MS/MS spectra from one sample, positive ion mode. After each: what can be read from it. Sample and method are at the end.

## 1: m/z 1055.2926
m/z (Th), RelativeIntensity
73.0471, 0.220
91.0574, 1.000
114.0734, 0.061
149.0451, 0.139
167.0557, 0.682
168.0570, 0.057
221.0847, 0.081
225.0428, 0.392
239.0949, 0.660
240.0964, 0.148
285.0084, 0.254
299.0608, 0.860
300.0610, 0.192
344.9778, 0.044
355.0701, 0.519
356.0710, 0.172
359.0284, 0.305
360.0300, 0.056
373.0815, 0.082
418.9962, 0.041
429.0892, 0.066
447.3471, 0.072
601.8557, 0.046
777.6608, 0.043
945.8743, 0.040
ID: Reads as siloxane background ion. Retention time: 408 s.

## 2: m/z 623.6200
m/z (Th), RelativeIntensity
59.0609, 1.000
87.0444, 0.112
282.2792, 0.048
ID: By mass alone: 87.0444 C4H7O2+, 59.0609 C2H7N2+. Tentative formulas, best first: C38H79N4O2+ (score 0.29, explains 78%). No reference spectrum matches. Retention time: 434 s.

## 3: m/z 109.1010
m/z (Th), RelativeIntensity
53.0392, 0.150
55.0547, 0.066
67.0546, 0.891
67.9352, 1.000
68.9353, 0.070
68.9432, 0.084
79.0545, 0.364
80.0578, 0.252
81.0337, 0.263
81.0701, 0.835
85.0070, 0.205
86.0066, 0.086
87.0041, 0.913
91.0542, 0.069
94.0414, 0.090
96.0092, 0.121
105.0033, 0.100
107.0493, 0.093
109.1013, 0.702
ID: Ion formula C8H13+; adduct and structure open. Retention time: 540 s.

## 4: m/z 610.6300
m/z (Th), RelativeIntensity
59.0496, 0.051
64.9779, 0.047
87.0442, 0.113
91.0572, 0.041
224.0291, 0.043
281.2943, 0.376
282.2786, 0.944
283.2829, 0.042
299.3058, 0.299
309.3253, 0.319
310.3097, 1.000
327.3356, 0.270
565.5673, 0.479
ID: By mass alone: 87.0442 C4H7O2+, 59.0496 C3H7O+. No confident formula. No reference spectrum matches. Retention time: 448 s.

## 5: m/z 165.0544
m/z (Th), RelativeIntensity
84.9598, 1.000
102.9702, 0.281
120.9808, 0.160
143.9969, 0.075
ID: Likely calcium adduct ion: CaC3H13N2O3+. Retention time: 484 s.

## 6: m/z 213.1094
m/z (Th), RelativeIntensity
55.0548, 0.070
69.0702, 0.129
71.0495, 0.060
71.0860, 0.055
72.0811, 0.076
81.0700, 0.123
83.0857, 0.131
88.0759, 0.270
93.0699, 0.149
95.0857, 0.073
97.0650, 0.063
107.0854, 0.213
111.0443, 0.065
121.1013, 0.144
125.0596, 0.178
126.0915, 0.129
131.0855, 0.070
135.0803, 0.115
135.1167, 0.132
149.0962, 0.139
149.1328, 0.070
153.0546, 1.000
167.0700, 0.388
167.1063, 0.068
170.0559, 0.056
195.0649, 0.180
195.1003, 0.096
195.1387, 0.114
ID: Tentative composition C9H18NaO4+. This spectrum alone may not be enough to confirm it. Some main peaks are unassigned, so the spectrum may be mixed. Retention time: 518 s.

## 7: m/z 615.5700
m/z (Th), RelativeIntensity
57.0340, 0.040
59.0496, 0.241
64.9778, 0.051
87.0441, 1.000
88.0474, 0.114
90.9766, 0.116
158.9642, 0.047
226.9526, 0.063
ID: By mass alone: 87.0441 C4H7O2+, 59.0496 C3H7O+. Tentative formulas, best first: C41H75O3+ (score 0.37, explains 38%). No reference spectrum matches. Retention time: 450 s.

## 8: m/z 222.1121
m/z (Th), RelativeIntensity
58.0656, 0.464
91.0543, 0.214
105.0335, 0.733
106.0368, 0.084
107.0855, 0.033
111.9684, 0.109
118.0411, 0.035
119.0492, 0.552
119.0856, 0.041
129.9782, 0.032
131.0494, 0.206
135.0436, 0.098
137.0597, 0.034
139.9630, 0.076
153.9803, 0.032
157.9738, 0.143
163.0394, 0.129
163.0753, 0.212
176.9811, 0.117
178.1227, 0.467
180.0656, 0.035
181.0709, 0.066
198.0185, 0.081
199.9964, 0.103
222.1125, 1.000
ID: C12H16NO3+; most likely C12H16NO3 as [M]+. No structure assigned. Retention time: 489 s.
Ranked candidates for C12H16NO3 [M]+: C[N+](C)(C)C(C(=O)O)C(=O)c1ccccc1 (in silico): 17%; not listed: 83%
Assigned peaks: 58.0656 C3H8N+; 91.0543 C7H7+; 105.0335 C7H5O+; 107.0855 C8H11+; 119.0492 C8H7O+; 119.0856 C9H11+; 131.0494 C9H7O+; 135.0436 C8H7O2+; 137.0597 C8H9O2+; 163.0394 C9H7O3+; 163.0753 C10H11O2+; 178.1227 C11H16NO+; 180.0656 C9H10NO3+; 222.1125 C12H16NO3+ precursor

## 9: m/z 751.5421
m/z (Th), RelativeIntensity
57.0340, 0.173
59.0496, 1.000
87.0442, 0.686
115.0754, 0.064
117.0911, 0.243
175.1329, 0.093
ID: By mass alone: 87.0442 C4H7O2+, 59.0496 C3H7O+, 57.0340 C3H5O+. Tentative formulas, best first: C47H76O5P+ (score 0.12, explains 93%). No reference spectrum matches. Retention time: 405 s.

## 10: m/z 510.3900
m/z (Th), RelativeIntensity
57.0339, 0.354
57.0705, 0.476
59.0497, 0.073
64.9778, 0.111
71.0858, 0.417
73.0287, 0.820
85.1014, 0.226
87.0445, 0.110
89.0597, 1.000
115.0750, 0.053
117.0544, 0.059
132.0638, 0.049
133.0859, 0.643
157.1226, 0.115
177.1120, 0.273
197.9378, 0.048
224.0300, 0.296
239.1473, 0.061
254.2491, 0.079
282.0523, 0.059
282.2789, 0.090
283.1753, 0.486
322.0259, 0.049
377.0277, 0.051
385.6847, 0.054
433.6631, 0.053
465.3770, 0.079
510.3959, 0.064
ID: By mass alone: 157.1226 C9H17O2+, 117.0544 C5H9O3+, 89.0597 C4H9O2+, 87.0445 C4H7O2+, 85.1014 C6H13+, 73.0287 C3H5O2+, 71.0858 C5H11+, 59.0497 C3H7O+, 57.0705 C4H9+, 57.0339 C3H5O+. Commonly read as 89.0597 (polyethylene glycol unit), though other structures fit. Tentative formulas, best first: C26H57NO6P+ (score 0.15, explains 79%). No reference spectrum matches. Retention time: 448 s.

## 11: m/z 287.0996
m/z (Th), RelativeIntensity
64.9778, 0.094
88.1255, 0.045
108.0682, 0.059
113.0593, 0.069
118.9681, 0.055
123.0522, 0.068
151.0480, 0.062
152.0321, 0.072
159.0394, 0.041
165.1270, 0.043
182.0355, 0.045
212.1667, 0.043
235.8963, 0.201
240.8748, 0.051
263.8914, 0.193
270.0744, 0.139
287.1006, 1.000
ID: Ion formula C13H16N2NaO4+; adduct and structure open. This scan alone may not settle the call. Retention time: 398 s.

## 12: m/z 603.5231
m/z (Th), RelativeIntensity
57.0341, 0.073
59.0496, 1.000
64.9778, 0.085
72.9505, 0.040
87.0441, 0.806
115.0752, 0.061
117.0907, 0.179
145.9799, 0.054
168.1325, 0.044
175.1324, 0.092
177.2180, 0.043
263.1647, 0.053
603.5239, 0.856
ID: By mass alone: 87.0441 C4H7O2+, 59.0496 C3H7O+, 57.0341 C3H5O+. Tentative formulas, best first: C35H71O7+ (score 0.23, explains 73%). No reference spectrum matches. Retention time: 437 s.

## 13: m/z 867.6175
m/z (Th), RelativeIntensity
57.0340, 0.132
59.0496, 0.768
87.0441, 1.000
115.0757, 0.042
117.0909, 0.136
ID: By mass alone: 87.0441 C4H7O2+, 59.0496 C3H7O+, 57.0340 C3H5O+. No confident formula. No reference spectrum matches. Retention time: 407 s.

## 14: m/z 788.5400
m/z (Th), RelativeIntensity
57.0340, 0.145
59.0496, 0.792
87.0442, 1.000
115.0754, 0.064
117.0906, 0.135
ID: By mass alone: 87.0442 C4H7O2+, 59.0496 C3H7O+, 57.0340 C3H5O+. No confident formula. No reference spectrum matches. Retention time: 396 s.

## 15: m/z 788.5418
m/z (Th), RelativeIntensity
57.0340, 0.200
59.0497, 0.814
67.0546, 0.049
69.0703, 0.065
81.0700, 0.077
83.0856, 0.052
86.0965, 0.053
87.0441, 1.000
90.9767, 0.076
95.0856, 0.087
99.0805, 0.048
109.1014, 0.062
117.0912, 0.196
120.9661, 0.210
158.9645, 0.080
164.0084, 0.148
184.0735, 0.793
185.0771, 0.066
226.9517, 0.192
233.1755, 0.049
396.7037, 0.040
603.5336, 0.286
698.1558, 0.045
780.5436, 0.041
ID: Probably PS 36:2, C42H78NO10P, as [M+H]+. This scan alone may not settle the call. Retention time: 460 s.
Assigned peaks: 57.0340 C3H5O+; 59.0497 C3H7O+; 67.0546 C5H7+; 69.0703 C5H9+; 81.0700 C6H9+; 83.0856 C6H11+; 86.0965 C5H12N+; 87.0441 C4H7O2+; 95.0856 C7H11+; 99.0805 C6H11O+; 109.1014 C8H13+; 117.0912 C6H13O2+; 184.0735 C5H15NO4P+; 233.1755 C12H25O4+; 603.5336 C39H71O4+

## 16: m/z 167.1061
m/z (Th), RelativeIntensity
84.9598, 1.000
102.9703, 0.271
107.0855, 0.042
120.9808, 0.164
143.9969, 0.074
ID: Tentative composition C10H15O2+. Some main peaks are unassigned, so the spectrum may be mixed. Retention time: 509 s.

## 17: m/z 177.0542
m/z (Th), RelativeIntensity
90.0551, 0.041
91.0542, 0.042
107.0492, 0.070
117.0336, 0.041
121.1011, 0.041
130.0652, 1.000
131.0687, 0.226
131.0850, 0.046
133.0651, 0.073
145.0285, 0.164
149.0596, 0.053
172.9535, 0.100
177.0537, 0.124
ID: Tentative composition C10H9O3+. Some main peaks are unassigned, so the spectrum may be mixed. Retention time: 530 s.

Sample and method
Source: Homo sapiens
Instrument: Q Exactive
Preparation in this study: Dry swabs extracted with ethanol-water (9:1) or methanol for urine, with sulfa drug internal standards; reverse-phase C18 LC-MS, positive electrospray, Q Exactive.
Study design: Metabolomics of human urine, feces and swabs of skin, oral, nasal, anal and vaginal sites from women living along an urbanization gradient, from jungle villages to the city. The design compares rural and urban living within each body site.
Extract: methanol
Material: urine
Clinical group: healthy
Method: C18 positive ESI, Q Exactive
Title: Amerindians UrbanizationGradient
